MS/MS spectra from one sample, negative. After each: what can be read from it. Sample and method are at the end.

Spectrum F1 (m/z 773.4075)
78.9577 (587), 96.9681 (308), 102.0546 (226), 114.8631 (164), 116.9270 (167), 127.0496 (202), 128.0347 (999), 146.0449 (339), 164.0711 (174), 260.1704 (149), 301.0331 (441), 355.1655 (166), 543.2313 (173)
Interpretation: Unassigned.

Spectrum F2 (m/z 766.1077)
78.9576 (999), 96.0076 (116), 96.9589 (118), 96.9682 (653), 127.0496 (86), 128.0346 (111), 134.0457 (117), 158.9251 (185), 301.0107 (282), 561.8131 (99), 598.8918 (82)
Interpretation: Likely Coenzyme a, CC(C)(COP(=O)(O)OP(=O)(O)OCC1OC(n2cnc3c(N)ncnc32)C(O)C1OP(=O)(O)O)C(O)C(=O)NCCC(=O)NCCS or a close isomer (C21H36N7O16P3S, [M-H]-).
Peak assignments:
- 78.9576 O3P-
- 96.0076 C4H2NO2-
- 96.9589 HO4S-
- 96.9682 H2O4P-
- 127.0496 C5H7N2O2-
- 128.0346 C5H6NO3-
Possible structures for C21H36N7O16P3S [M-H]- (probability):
- Coenzyme a, CC(C)(COP(=O)(O)OP(=O)(O)OCC1OC(n2cnc3c(N)ncnc32)C(O)C1OP(=O)(O)O)C(O)C(=O)NCCC(=O)NCCS, p=0.28
- CC(C)(COP(=O)(O)OP(=O)(O)OCC1OC(n2cnc3c(N)ncnc32)C(OP(=O)(O)O)C1O)C(O)C(=O)NCCC(=O)NCCS, p=0.09
- other, p=0.63

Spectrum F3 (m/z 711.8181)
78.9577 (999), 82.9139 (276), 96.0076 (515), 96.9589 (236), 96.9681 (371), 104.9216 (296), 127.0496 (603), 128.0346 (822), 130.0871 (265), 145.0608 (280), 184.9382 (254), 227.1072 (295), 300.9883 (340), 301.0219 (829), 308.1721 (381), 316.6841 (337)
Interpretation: Unassigned.

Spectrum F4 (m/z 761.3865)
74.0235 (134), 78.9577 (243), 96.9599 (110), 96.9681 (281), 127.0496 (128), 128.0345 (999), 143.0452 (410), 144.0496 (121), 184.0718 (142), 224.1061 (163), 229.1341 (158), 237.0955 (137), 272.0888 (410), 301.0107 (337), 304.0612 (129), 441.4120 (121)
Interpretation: No confident match or formula.

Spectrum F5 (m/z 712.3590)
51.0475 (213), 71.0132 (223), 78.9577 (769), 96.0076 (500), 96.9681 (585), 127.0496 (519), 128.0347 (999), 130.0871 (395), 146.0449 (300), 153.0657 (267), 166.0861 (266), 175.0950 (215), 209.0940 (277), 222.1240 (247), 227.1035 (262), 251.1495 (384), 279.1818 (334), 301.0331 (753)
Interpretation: Unknown.

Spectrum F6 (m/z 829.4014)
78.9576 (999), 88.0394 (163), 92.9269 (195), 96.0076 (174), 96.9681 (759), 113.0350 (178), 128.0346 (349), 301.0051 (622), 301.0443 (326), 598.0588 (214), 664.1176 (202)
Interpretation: Unknown.

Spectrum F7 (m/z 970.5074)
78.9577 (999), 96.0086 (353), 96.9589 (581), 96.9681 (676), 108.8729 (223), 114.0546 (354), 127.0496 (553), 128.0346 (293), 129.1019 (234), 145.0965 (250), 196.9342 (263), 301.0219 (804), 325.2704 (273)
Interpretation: No confident match or formula.

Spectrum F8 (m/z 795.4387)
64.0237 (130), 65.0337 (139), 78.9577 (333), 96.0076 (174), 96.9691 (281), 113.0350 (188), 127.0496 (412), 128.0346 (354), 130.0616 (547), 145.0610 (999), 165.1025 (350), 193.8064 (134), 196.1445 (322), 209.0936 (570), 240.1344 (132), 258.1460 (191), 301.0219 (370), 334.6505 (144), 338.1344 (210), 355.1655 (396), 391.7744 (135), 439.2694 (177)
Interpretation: No annotation.

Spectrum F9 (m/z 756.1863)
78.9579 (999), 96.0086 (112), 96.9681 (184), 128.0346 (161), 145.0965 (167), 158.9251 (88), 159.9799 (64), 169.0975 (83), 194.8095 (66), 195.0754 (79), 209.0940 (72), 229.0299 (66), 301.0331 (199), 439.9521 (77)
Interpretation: No annotation.

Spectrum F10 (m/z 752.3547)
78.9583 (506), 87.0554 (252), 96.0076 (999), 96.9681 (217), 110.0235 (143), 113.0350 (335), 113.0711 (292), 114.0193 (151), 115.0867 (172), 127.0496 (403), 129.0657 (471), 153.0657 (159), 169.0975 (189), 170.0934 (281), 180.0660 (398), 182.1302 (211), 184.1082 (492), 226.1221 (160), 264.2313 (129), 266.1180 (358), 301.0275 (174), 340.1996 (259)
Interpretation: Unknown.

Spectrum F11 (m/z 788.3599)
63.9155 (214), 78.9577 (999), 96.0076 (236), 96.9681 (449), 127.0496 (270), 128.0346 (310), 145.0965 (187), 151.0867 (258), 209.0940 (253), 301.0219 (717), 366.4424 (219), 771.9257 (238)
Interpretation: No annotation.

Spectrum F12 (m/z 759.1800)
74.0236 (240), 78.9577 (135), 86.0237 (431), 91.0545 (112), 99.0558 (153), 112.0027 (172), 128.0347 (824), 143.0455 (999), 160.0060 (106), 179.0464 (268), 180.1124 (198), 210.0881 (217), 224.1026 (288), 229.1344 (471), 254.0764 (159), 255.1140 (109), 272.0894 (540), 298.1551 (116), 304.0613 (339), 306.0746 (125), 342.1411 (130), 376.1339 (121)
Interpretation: Unassigned.

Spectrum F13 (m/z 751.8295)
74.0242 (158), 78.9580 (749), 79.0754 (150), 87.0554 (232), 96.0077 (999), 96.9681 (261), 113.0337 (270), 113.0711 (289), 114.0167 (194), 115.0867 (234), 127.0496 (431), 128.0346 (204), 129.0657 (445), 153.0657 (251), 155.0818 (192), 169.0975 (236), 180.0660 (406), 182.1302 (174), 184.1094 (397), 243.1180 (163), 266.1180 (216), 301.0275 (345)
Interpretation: No confident match or formula.

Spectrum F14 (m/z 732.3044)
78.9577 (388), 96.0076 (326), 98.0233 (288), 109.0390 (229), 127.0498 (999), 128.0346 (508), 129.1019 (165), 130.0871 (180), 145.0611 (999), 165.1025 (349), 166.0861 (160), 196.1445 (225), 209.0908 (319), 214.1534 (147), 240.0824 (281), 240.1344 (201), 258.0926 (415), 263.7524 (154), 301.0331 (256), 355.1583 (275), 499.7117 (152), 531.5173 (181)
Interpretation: Unknown.

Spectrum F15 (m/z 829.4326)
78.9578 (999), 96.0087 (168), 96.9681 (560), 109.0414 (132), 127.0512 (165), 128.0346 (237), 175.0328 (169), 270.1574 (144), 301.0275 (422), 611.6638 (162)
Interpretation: Not annotated.

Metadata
Organism listed for the study: Rattus norvegicus
Mass spectrometer: Thermo Q Exactive HF-X Orbitrap
Preparation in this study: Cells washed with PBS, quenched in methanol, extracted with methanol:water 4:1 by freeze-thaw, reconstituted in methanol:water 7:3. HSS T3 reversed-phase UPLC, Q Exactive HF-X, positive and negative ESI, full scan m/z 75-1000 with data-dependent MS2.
Method: negative ion mode, reversed phase HSS T3
Sample metadata: material: Rat H9C2 cell line; chromatography: Reversed phase; ACQUITY UPLC HSS T3 (100 x 2.1mm,1.8um)
Project: The metabolic effects of succinylation and desuccinylation of HADHB at lysine 292
Repository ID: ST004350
